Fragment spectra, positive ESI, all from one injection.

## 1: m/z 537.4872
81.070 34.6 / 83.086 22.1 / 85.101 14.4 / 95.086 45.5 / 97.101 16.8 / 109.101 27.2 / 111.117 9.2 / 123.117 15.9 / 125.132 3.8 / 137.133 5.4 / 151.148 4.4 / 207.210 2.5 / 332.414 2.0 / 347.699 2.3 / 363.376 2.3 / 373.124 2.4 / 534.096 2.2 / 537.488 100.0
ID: Formula candidates: C34H65O4+ (score 0.85, explains 80%). If C34H65O4+: assigned ions: 207.210 C15H27+, 151.148 C11H19+, 137.133 C10H17+, 125.132 C9H17+, 123.117 C9H15+, 111.117 C8H15+, 109.101 C8H13+, 97.101 C7H13+, 95.086 C7H11+, 85.101 C6H13+, 83.086 C6H11+, 81.070 C6H9+. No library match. Retention time: 5.2 min.

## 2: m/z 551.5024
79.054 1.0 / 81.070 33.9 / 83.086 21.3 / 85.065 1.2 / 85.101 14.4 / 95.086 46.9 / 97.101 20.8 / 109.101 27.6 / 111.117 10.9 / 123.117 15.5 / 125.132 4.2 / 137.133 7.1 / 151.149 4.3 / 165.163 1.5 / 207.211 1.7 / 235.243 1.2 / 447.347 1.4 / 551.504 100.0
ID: Tentative composition C35H67O4+. Retention time: 5.2 min.
Fragment ions: 81.070: C6H9+; 83.086: C6H11+; 85.101: C6H13+; 95.086: C7H11+; 97.101: C7H13+; 109.101: C8H13+; 111.117: C8H15+; 123.117: C9H15+; 125.132: C9H17+; 137.133: C10H17+; 151.149: C11H19+; 551.504: precursor

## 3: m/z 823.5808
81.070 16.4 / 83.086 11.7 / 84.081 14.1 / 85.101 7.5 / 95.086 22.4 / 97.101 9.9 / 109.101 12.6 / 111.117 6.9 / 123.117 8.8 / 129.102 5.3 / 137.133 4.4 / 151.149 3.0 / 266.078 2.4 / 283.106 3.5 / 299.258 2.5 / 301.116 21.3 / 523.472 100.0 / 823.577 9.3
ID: Tentatively CCCCCCCCCCCCCCC(=O)OCC(COP(=O)(O)OCC(O)COC(=O)C(N)CCCCN)OC(=O)CCCCCCCCCCCCCC or a related isomer (C42H83N2O11P, [M+H]+). Retention time: 5.3 min.
Fragment ions: 81.070: C6H9+; 83.086: C6H11+; 84.081: C5H10N+; 85.101: C6H13+; 95.086: C7H11+; 97.101: C7H13+; 109.101: C8H13+; 111.117: C8H15+; 123.117: C9H15+; 129.102: C6H13N2O+; 137.133: C10H17+; 301.116: C9H22N2O7P+; 523.472: C33H63O4+; 823.577: precursor
Possible structures for C42H83N2O11P [M+H]+ (probability): CCCCCCCCCCCCCCC(=O)OCC(COP(=O)(O)OCC(O)COC(=O)C(N)CCCCN)OC(=O)CCCCCCCCCCCCCC (0.32); CC(C)CCCCCCCCCCCC(=O)OCC(COP(=O)(O)OCC(O)COC(=O)C(N)CCCCN)OC(=O)CCCCCCCCCCCC(C)C (in silico) (0.06); not listed (0.62)

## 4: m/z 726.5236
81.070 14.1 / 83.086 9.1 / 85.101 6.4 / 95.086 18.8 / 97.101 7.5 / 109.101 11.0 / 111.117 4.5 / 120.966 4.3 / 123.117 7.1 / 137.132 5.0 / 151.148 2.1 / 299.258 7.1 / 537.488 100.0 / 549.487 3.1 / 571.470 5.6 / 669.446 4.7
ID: Ion C37H77NO10P+, likely [M+NH4]+ of C37H73O10P; structure open. Retention time: 5.3 min.
Fragment ions: 81.070: C6H9+; 83.086: C6H11+; 85.101: C6H13+; 95.086: C7H11+; 97.101: C7H13+; 109.101: C8H13+; 111.117: C8H15+; 123.117: C9H15+; 137.132: C10H17+; 299.258: C18H35O3+; 537.488: C34H65O4+

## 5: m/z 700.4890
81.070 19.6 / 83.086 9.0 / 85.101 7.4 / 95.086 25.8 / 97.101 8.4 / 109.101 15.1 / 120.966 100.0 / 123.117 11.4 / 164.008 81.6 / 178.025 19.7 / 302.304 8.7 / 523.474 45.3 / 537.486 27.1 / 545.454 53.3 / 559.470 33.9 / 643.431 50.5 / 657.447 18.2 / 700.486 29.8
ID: Ion formula C36H72NNaO8P+; adduct and structure open. Class: Glycerophospholipids. Retention time: 5.3 min.
Fragment ions: 81.070: C6H9+; 83.086: C6H11+; 85.101: C6H13+; 95.086: C7H11+; 97.101: C7H13+; 109.101: C8H13+; 123.117: C9H15+; 164.008: C2H8NNaO4P+; 178.025: C3H10NNaO4P+; 302.304: C18H40NO2+; 523.474: C33H63O4+; 559.470: C34H64NaO4+; 643.431: C33H65NaO8P+ (loss of C3H7N); 657.447: C34H67NaO8P+ (loss of C2H5N); 700.486: precursor

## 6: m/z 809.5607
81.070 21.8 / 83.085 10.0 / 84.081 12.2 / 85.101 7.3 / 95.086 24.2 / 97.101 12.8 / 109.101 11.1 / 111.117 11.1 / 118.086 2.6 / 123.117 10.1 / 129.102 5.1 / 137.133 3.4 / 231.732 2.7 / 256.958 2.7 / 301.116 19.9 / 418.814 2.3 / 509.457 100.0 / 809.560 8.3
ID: Ion C41H82N2O11P+, likely [M+H]+ of C41H81N2O11P; structure open. Class: Glycerophospholipids. This scan alone may not settle the call. Retention time: 5.3 min.
Fragment ions: 81.070: C6H9+; 83.085: C6H11+; 84.081: C5H10N+; 85.101: C6H13+; 95.086: C7H11+; 97.101: C7H13+; 109.101: C8H13+; 111.117: C8H15+; 123.117: C9H15+; 129.102: C6H13N2O+; 301.116: C9H22N2O7P+; 509.457: C32H61O4+; 809.560: precursor
Possible structures for C41H81N2O11P [M+H]+ (probability): CCCCCCCCCCCCCCC(=O)OCC(COP(=O)(O)OCC(O)COC(=O)C(N)CCCCN)OC(=O)CCCCCCCCCCCCC (0.24); CCCCCCCCCCCCCCC(=O)OC(COC(=O)CCCCCCCCCCCCC)COP(=O)(O)OCC(O)COC(=O)C(N)CCCCN (in silico) (0.11); not listed (0.65)

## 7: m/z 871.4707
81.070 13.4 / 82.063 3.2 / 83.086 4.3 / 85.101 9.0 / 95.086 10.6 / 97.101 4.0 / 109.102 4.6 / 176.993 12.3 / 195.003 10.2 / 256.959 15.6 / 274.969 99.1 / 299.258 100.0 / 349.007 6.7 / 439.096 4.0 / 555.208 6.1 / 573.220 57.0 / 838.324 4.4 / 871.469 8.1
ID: Fragments with one fitting formula: 95.086 C7H11+, 85.101 C6H13+, 81.070 C6H9+. No confident formula. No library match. Retention time: 5.3 min.

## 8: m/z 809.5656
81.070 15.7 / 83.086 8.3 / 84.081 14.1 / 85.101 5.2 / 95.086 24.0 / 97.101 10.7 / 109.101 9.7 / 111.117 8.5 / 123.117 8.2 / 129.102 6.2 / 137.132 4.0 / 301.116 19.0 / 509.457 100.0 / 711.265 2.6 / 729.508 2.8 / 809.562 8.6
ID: Ion C41H82N2O11P+, likely [M+H]+ of C41H81N2O11P; structure open. Retention time: 5.3 min.
Fragment ions: 81.070: C6H9+; 83.086: C6H11+; 84.081: C5H10N+; 85.101: C6H13+; 95.086: C7H11+; 97.101: C7H13+; 109.101: C8H13+; 111.117: C8H15+; 123.117: C9H15+; 129.102: C6H13N2O+; 301.116: C9H22N2O7P+; 509.457: C32H61O4+; 809.562: precursor
Possible structures for C41H81N2O11P [M+H]+ (probability): CCCCCCCCCCCCCCC(=O)OCC(COP(=O)(O)OCC(O)COC(=O)C(N)CCCCN)OC(=O)CCCCCCCCCCCCC (0.29); CCCCCCCCCCCCCCC(=O)OC(COC(=O)CCCCCCCCCCCCC)COP(=O)(O)OCC(O)COC(=O)C(N)CCCCN (in silico) (0.13); not listed (0.58)

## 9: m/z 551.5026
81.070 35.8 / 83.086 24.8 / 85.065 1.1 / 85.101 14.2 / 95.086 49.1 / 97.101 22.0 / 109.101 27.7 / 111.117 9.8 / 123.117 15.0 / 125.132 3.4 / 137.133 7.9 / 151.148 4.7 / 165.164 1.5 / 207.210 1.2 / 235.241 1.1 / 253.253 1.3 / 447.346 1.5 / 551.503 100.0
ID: Tentative composition C35H67O4+. Class: Glycerolipids. Retention time: 5.3 min.
Fragment ions: 81.070: C6H9+; 83.086: C6H11+; 85.101: C6H13+; 95.086: C7H11+; 97.101: C7H13+; 109.101: C8H13+; 111.117: C8H15+; 123.117: C9H15+; 125.132: C9H17+; 137.133: C10H17+; 151.148: C11H19+; 551.503: precursor

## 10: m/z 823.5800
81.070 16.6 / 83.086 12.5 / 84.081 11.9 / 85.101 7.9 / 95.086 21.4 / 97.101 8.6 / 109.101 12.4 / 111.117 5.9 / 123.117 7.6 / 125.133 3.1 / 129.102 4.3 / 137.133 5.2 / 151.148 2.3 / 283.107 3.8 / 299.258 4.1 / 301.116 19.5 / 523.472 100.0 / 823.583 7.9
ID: Tentatively CCCCCCCCCCCCCCC(=O)OCC(COP(=O)(O)OCC(O)COC(=O)C(N)CCCCN)OC(=O)CCCCCCCCCCCCCC or a related isomer (C42H83N2O11P, [M+H]+). Class: Glycerophospholipids. Retention time: 5.4 min.
Fragment ions: 81.070: C6H9+; 83.086: C6H11+; 84.081: C5H10N+; 85.101: C6H13+; 95.086: C7H11+; 97.101: C7H13+; 109.101: C8H13+; 111.117: C8H15+; 123.117: C9H15+; 129.102: C6H13N2O+; 137.133: C10H17+; 299.258: C18H35O3+; 301.116: C9H22N2O7P+; 523.472: C33H63O4+; 823.583: precursor
Possible structures for C42H83N2O11P [M+H]+ (probability): CCCCCCCCCCCCCCC(=O)OCC(COP(=O)(O)OCC(O)COC(=O)C(N)CCCCN)OC(=O)CCCCCCCCCCCCCC (0.32); CC(C)CCCCCCCCCCCC(=O)OCC(COP(=O)(O)OCC(O)COC(=O)C(N)CCCCN)OC(=O)CCCCCCCCCCCC(C)C (in silico) (0.06); not listed (0.62)

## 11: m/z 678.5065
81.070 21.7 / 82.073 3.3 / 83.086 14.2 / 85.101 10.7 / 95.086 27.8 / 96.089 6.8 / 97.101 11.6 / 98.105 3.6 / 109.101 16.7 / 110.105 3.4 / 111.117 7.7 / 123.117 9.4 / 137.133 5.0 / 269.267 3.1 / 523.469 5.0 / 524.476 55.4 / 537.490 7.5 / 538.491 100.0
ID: Ion formula C36H73NO8P+; adduct and structure open. Retention time: 5.4 min.

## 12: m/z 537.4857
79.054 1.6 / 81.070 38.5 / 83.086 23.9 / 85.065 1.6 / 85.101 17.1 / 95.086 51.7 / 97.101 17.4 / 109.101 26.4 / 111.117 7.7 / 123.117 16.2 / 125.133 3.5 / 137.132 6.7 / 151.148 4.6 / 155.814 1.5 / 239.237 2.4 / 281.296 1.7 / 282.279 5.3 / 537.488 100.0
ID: Fragments with one fitting formula: 151.148 C11H19+, 137.132 C10H17+, 125.133 C9H17+, 123.117 C9H15+, 111.117 C8H15+, 109.101 C8H13+, 97.101 C7H13+, 95.086 C7H11+, 85.101 C6H13+, 83.086 C6H11+, 81.070 C6H9+. Formula candidates: C34H65O4+ (score 0.24, explains 85%). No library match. Retention time: 5.4 min.

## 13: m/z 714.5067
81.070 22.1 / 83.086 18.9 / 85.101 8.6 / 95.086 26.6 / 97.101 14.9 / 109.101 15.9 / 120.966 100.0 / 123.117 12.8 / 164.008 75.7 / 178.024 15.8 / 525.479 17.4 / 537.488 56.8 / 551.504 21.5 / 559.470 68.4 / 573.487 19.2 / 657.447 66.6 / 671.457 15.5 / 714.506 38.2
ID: Ion formula C37H74NNaO8P+; adduct and structure open. Class: Glycerophospholipids. Retention time: 5.4 min.
Fragment ions: 81.070: C6H9+; 83.086: C6H11+; 85.101: C6H13+; 95.086: C7H11+; 97.101: C7H13+; 109.101: C8H13+; 123.117: C9H15+; 164.008: C2H8NNaO4P+; 178.024: C3H10NNaO4P+; 573.487: C35H66NaO4+; 657.447: C34H67NaO8P+ (loss of C3H7N); 714.506: precursor

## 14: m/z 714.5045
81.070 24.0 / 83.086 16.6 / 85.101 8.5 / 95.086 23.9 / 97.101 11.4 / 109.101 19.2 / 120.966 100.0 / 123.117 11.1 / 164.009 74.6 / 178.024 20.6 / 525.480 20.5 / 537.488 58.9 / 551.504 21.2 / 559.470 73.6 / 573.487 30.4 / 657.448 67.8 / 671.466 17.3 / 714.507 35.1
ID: Ion formula C37H74NNaO8P+; adduct and structure open. Class: Glycerophospholipids. Retention time: 5.4 min.
Fragment ions: 81.070: C6H9+; 83.086: C6H11+; 85.101: C6H13+; 95.086: C7H11+; 97.101: C7H13+; 109.101: C8H13+; 123.117: C9H15+; 164.009: C2H8NNaO4P+; 178.024: C3H10NNaO4P+; 573.487: C35H66NaO4+; 657.448: C34H67NaO8P+ (loss of C3H7N); 671.466: C35H69NaO8P+ (loss of C2H5N); 714.507: precursor

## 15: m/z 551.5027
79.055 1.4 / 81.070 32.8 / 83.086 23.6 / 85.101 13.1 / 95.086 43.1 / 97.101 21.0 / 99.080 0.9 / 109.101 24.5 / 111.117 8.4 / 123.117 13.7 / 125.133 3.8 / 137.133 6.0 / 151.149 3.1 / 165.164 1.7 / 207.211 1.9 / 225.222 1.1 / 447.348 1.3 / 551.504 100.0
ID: Tentative composition C35H67O4+. Retention time: 5.5 min.
Fragment ions: 81.070: C6H9+; 83.086: C6H11+; 85.101: C6H13+; 95.086: C7H11+; 97.101: C7H13+; 109.101: C8H13+; 111.117: C8H15+; 123.117: C9H15+; 125.133: C9H17+; 137.133: C10H17+; 151.149: C11H19+; 165.164: C12H21+; 207.211: C15H27+; 551.504: precursor

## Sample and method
Species: Bacillus subtilis
Instrument: Q Exactive
Data set: Bacillus-Fungus interaction IV
